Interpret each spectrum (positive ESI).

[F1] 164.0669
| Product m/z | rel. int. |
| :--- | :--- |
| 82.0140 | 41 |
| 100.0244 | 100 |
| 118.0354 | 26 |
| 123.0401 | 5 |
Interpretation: Likely magnesium adduct ion: MgC6H10N3O+. Elutes at 16.0 min.

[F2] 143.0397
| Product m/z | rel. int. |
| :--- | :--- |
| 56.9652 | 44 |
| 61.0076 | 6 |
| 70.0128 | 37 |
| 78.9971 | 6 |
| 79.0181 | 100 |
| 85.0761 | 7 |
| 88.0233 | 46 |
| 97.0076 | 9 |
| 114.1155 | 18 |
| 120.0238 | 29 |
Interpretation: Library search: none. No confident formula. Elutes at 13.8 min.

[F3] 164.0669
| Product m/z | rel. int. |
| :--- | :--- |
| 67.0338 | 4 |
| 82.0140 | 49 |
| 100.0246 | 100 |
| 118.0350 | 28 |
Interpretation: Likely magnesium adduct ion: MgC6H10N3O+. A better scan would help confirm this. Elutes at 16.2 min.

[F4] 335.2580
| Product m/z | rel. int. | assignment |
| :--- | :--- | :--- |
| 57.0338 | 5 | C3H5O+ |
| 67.0546 | 13 | C5H7+ |
| 79.0542 | 5 | C6H7+ |
| 81.0701 | 6 | C6H9+ |
| 91.0542 | 3 | C7H7+ |
| 93.0699 | 5 | C7H9+ |
| 95.0857 | 11 | C7H11+ |
| 121.1011 | 3 | C9H13+ |
| 137.0016 | 3 |  |
| 175.0948 | 3 |  |
| 255.8254 | 3 |  |
| 261.2218 | 5 | C18H29O+ (C3H6O2 lost) |
| 335.2583 | 100 | precursor |
Interpretation: A weak lead: MG 18:3, C21H36O4, [M+H-H2O]+. Elutes at 18.0 min.

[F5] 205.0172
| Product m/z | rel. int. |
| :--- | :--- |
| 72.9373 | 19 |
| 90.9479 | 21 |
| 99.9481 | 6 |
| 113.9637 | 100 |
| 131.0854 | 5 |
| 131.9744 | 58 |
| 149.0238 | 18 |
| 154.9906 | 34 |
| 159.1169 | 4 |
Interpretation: Reads as inorganic or metal-containing ion. Elutes at 18.3 min.

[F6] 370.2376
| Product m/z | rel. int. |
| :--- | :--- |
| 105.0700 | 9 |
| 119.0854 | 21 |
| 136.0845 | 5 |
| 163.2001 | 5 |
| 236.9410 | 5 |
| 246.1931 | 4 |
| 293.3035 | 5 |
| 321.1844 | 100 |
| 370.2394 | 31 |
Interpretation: Composition C23H32NO3+; not identified further. Elutes at 18.1 min.

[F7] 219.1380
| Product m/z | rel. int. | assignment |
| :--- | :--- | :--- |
| 91.0543 | 8 | C7H7+ |
| 107.0856 | 5 | C8H11+ |
| 119.0492 | 11 | C8H7O+ |
| 130.9110 | 5 |  |
| 147.0442 | 65 | C9H7O2+ (C5H12 lost) |
| 219.1380 | 100 | precursor |
Interpretation: Ion C14H19O2+, likely [M+H]+ of C14H18O2; structure open. Elutes at 17.4 min.

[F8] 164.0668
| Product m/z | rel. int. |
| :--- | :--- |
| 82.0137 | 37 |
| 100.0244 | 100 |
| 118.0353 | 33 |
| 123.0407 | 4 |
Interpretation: Likely magnesium adduct ion: MgC6H10N3O+. Elutes at 16.4 min.

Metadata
Organism: Camellia sinensis
Acquired on: Thermo Q-Exactive Focus
Preparation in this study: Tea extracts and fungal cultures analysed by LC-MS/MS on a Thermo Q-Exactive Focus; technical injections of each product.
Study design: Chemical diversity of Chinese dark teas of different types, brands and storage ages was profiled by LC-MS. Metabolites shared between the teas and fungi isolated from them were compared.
Run details: time: 1 years storage; treatment: Keemum an tea; factory: Anhui Huangshan Juhuite Tea Co. Ltd; material: dark tea leaves
Project: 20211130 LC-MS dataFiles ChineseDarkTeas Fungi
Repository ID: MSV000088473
